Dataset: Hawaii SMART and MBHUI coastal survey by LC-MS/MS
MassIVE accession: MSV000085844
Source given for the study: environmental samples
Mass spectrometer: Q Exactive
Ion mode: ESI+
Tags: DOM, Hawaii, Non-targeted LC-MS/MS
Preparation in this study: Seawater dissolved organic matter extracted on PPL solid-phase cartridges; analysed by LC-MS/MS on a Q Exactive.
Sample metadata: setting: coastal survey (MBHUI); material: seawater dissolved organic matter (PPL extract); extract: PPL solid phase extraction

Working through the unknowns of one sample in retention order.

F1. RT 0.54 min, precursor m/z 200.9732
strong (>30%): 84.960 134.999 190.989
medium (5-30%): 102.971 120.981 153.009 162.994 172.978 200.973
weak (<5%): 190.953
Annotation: Likely calcium adduct ion: CaC8H3NO3+.

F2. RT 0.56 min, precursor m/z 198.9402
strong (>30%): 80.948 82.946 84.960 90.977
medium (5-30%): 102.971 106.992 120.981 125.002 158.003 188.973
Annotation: Likely inorganic or metal-containing ion.

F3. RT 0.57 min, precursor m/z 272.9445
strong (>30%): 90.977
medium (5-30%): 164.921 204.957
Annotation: Likely inorganic or metal-containing ion.

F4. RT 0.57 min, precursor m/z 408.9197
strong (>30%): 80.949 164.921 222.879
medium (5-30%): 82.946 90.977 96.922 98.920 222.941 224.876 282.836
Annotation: Likely inorganic or metal-containing ion.

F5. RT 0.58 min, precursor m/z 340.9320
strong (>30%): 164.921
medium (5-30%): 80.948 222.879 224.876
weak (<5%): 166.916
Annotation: Likely inorganic or metal-containing ion.

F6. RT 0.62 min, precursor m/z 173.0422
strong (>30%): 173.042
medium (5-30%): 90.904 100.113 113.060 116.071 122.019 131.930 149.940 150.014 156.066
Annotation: No confident match or formula.

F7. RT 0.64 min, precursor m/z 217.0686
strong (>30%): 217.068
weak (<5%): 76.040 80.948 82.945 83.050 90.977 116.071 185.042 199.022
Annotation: Likely inorganic or metal-containing ion. A better scan would help confirm this.

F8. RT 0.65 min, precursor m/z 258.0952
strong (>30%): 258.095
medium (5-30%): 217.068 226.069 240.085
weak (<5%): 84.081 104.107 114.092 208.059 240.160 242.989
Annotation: Precursor loses H2O to 240.085, CH4O to 226.069. Small ions: 114.092 C6H12NO+, 104.107 C5H14NO+, 84.081 C5H10N+. Ranked ion formulas (unconfirmed): C9H17NNaO6+ (70% of fragment height); C15H16NOS+ (60% of fragment height).

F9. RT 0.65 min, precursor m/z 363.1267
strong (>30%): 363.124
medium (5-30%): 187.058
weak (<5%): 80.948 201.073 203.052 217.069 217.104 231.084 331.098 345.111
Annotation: Precursor loses C6H10O4 to 217.069.

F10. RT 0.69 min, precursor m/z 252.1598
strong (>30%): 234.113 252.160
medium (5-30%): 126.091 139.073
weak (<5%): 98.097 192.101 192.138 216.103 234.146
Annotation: Tentative composition C14H22NO3+.

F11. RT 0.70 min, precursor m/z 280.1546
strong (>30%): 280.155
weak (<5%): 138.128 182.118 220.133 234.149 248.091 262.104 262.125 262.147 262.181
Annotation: Tentative composition C15H22NO4+.
Peak assignments: 280.155 precursor | 234.149 C14H20NO2+ loss of CH2O2 | 220.133 C13H18NO2+ loss of C2H4O2 | 182.118 C10H16NO2+ loss of C5H6O2 | 138.128 C9H16N+

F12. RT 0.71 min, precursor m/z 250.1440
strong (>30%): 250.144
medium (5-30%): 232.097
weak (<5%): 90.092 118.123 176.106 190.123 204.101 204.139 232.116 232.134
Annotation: Tentative composition C14H20NO3+.
Peak assignments: 250.144 precursor | 232.134 C14H18NO2+ loss of H2O | 204.139 C13H18NO+ loss of CH2O2 | 190.123 C12H16NO+ loss of C2H4O2 | 118.123 C6H16NO+ | 90.092 C4H12NO+

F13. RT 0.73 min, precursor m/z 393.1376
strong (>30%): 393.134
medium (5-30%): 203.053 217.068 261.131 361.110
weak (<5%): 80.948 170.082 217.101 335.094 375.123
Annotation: Small ions: 170.082 C8H12NO3+.

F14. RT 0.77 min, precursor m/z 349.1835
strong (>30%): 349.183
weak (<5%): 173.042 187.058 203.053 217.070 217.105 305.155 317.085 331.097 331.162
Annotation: [M+Na]+ of C14H30O8, probably heptaethylene glycol, OCCOCCOCCOCCOCCOCCOCCO. Likely class: Organooxygen compounds. This ion alone may not settle the call.
Peak assignments: 349.183 precursor | 217.105 C8H18NaO5+ | 217.070 C7H14NaO6+ | 203.053 C6H12NaO6+ | 187.058 C6H12NaO5+ | 173.042 C5H10NaO5+

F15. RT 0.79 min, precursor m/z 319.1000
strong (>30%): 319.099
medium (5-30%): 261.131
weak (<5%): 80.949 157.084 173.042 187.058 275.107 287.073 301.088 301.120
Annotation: Composition C11H20NaO9+; not identified further. A better scan would help confirm this.

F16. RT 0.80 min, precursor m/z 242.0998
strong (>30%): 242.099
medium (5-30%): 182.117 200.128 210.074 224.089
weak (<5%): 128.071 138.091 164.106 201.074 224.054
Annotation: Precursor loses H2O to 224.089, CH4O to 210.074. Small ions: 128.071 C6H10NO2+.

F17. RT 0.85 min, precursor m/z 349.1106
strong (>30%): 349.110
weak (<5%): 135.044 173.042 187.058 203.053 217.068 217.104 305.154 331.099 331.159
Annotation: C12H22NaO10+; most likely C12H22O10 as [M+Na]+. No structure assigned.

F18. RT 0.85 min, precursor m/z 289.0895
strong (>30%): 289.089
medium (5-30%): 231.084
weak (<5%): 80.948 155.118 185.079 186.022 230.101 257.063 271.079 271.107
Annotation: Tentative composition C10H18NaO8+.

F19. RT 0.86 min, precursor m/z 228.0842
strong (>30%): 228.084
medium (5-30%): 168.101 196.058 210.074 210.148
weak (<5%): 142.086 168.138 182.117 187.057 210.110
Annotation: C8H15NNaO5+; most likely C8H15NO5 as [M+Na]+. No structure assigned.
Peak assignments: 228.084 precursor | 210.074 C8H13NNaO4+ loss of H2O | 196.058 C7H11NNaO4+ loss of CH4O | 142.086 C7H12NO2+ loss of CH3NaO3

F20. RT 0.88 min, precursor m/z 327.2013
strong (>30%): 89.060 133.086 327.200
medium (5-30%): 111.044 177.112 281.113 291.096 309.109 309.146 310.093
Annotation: Best structure, with high confidence: heptaethylene glycol, OCCOCCOCCOCCOCCOCCOCCO (C14H30O8, [M+H]+). Likely class: Organooxygen compounds. A better scan would help confirm this.
Peak assignments: 327.200 precursor | 177.112 C8H17O4+ | 133.086 C6H13O3+ | 111.044 C6H7O2+ | 89.060 C4H9O2+
Chance of each structure for C14H30O8 [M+H]+: heptaethylene glycol, OCCOCCOCCOCCOCCOCCOCCO, p=92% | something else, p=8%

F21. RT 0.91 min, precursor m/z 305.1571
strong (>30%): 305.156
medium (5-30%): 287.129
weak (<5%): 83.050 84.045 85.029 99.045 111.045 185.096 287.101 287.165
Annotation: Small ions: 111.045 C6H7O2+, 99.045 C5H7O2+, 85.029 C4H5O2+, 84.045 C4H6NO+, 83.050 C5H7O+.

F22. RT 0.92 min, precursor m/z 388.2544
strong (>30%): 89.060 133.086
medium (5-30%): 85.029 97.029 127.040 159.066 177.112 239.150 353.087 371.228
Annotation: [M+NH4]+ of C16H34O9, probably Octaethylene glycol, OCCOCCOCCOCCOCCOCCOCCOCCO.
Peak assignments: 371.228 C16H35O9+ loss of NH3 | 239.150 C10H23O6+ | 177.112 C8H17O4+ | 159.066 C7H11O4+ | 133.086 C6H13O3+ | 127.040 C6H7O3+ | 97.029 C5H5O2+ | 89.060 C4H9O2+ | 85.029 C4H5O2+
Chance of each structure for C16H34O9 [M+NH4]+: Octaethylene glycol, OCCOCCOCCOCCOCCOCCOCCOCCO, p=83% | something else, p=17%

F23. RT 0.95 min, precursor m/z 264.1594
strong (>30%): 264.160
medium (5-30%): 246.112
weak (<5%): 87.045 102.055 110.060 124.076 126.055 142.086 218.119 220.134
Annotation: C15H22NO3+; most likely C15H21NO3 as [M+H]+. No structure assigned.
Peak assignments: 264.160 precursor | 220.134 C13H18NO2+ loss of C2H4O | 218.119 C13H16NO2+ loss of C2H6O | 142.086 C7H12NO2+ | 126.055 C6H8NO2+ | 124.076 C7H10NO+ | 110.060 C6H8NO+ | 102.055 C4H8NO2+ | 87.045 C4H7O2+

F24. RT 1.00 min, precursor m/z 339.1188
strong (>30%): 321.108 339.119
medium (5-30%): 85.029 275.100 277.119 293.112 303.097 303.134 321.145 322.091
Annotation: C15H19N2O7+; most likely C15H18N2O7 as [M+H]+. No structure assigned.
Peak assignments: 339.119 precursor | 321.108 C15H17N2O6+ loss of H2O | 277.119 C14H17N2O4+ loss of CH2O3 | 275.100 C11H17NO7+• | 85.029 C4H5O2+

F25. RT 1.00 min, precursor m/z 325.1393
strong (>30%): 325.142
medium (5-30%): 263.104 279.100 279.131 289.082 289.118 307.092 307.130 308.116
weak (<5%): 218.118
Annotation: C15H21N2O6+; most likely C15H20N2O6 as [M+H]+. No structure assigned.
Peak assignments: 325.142 precursor | 307.130 C15H19N2O5+ loss of H2O | 289.118 C15H17N2O4+ loss of 2 H2O | 263.104 C13H15N2O4+ loss of C2H6O2 | 218.118 C13H16NO2+

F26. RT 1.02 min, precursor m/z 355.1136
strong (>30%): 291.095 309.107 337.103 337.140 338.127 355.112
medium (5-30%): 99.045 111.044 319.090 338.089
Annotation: Tentative composition C15H19N2O8+.
Peak assignments: 355.112 precursor | 338.089 C15H16NO8+ loss of NH3 | 291.095 C11H17NO8+• | 111.044 C6H7O2+ | 99.045 C5H7O2+

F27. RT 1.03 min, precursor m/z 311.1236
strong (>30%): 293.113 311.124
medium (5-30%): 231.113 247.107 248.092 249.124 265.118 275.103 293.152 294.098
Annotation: C14H19N2O6+; most likely C14H18N2O6 as [M+H]+. No structure assigned.

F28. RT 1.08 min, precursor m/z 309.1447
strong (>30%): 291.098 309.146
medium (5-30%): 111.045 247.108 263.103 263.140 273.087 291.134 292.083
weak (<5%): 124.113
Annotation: Tentative composition C15H21N2O5+.
Peak assignments: 309.146 precursor | 291.134 C15H19N2O4+ loss of H2O | 263.140 C14H19N2O3+ loss of CH2O2 | 263.103 C13H15N2O4+ loss of C2H6O | 247.108 C13H15N2O3+ loss of C2H6O2 | 124.113 C8H14N+ | 111.045 C6H7O2+

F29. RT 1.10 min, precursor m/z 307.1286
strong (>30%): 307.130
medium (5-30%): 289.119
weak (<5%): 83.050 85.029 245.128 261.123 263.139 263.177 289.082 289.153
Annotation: C15H19N2O5+; most likely C15H18N2O5 as [M+H]+. No structure assigned.
Peak assignments: 307.130 precursor | 289.119 C15H17N2O4+ loss of H2O | 263.139 C14H19N2O3+ loss of CO2 | 245.128 C14H17N2O2+ loss of CH2O3 | 85.029 C4H5O2+ | 83.050 C5H7O+

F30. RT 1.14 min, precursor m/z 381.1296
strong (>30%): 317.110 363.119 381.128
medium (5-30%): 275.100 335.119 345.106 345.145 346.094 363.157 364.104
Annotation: Precursor loses NH3 to 364.104, H2O + NH3 to 346.094.

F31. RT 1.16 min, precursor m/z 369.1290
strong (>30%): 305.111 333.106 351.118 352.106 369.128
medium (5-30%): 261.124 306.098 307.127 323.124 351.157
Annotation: Precursor loses CH2O2 to 323.124.

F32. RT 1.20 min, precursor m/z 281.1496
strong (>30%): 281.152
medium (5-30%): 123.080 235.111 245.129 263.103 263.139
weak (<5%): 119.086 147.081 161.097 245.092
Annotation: Composition C14H21N2O4+; not identified further.
Peak assignments: 281.152 precursor | 263.139 C14H19N2O3+ loss of H2O | 245.129 C14H17N2O2+ loss of 2 H2O | 161.097 C11H13O+ | 147.081 C10H11O+ | 119.086 C9H11+

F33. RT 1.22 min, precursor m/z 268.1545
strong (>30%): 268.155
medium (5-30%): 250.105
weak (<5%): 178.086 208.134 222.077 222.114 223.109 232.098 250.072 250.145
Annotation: Tentative composition C14H22NO4+. A better scan would help confirm this.
Peak assignments: 268.155 precursor | 250.145 C14H20NO3+ loss of H2O | 222.114 C12H16NO3+ loss of C2H6O | 208.134 C12H18NO2+ loss of C2H4O2

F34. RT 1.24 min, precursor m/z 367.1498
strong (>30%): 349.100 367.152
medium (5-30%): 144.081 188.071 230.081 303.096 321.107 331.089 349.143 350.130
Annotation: C17H23N2O7+; most likely C17H22N2O7 as [M+H]+. No structure assigned.
Peak assignments: 367.152 precursor | 230.081 C13H12NO3+ | 188.071 C11H10NO2+ | 144.081 C10H10N+
